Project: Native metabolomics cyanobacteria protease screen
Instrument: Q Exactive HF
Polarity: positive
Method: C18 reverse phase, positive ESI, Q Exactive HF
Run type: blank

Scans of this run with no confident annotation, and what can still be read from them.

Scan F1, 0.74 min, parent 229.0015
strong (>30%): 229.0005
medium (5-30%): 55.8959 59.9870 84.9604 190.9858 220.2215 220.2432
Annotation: Reads as inorganic or metal-containing ion. Estimated probability 0.65.

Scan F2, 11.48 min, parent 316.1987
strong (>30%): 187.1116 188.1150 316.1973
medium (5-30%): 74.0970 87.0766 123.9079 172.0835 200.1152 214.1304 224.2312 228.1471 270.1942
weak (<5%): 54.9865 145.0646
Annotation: Best ion formula, uncertain: C20H27O3+. The selected precursor is its M+1 isotope peak.

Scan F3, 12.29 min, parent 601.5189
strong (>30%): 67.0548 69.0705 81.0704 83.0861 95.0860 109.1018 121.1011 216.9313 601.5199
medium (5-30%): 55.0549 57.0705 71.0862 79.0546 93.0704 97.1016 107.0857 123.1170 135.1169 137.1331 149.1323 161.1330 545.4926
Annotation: Ion C39H69O4+, likely [M+H-H2O]+ of C39H70O5; structure open. Likely class: Glycerolipids. Estimated probability 0.89.

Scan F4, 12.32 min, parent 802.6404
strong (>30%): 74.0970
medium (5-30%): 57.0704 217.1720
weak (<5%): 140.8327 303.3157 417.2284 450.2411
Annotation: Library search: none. No formula scored well. Fragments with one fitting formula: 74.0970 C4H12N+, 57.0704 C4H9+.

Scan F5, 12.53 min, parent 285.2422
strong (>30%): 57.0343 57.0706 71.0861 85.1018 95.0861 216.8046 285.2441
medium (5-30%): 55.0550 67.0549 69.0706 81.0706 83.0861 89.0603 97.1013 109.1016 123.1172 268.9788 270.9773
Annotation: Ion C17H33O3+, likely [M+H-H2O]+ of C17H34O4; structure open. Likely class: Glycerolipids. Estimated probability 0.84.

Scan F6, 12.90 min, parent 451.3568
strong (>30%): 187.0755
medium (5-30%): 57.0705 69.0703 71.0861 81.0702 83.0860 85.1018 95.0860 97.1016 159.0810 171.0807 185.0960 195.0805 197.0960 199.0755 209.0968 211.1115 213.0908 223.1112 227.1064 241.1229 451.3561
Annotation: Tentatively Phylloquinone, CC(=CCC1=C(C)C(=O)c2ccccc2C1=O)CCCC(C)CCCC(C)CCCC(C)C or a related isomer (C31H46O2, [M+H]+). Likely class: Prenol lipids. Estimated probability 0.57.
Ranked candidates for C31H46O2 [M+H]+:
Phylloquinone, CC(=CCC1=C(C)C(=O)c2ccccc2C1=O)CCCC(C)CCCC(C)CCCC(C)C (0.57)
CC(=CCC1=C(C)C(=O)c2ccccc2C1=O)CCCC(C)CCC(C)CCCCC(C)C (0.13)
Cc1c2c(c3ccccc3c1O)OC(C)(CCCC(C)CCCC(C)CCCC(C)C)C=C2 (0.06)
not listed (0.24)

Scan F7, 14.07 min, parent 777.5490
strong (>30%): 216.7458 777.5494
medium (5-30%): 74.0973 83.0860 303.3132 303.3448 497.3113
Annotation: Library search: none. No formula scored well. Fragments with one fitting formula: 83.0860 C6H11+, 74.0973 C4H12N+.

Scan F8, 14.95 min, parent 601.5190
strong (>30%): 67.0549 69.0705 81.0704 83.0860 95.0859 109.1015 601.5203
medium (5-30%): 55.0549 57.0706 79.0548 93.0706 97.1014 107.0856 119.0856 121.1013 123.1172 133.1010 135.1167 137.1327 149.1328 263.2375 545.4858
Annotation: Ion C39H69O4+, likely [M+H-H2O]+ of C39H70O5; structure open. Likely class: Glycerolipids. Estimated probability 0.90.

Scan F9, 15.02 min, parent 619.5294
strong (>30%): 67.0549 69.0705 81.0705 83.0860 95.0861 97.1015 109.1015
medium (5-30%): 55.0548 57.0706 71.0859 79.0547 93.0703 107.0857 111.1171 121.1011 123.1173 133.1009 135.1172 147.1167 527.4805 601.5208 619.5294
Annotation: Ion C39H71O5+, likely [M+H]+ of C39H70O5; structure open. Estimated probability 0.82.
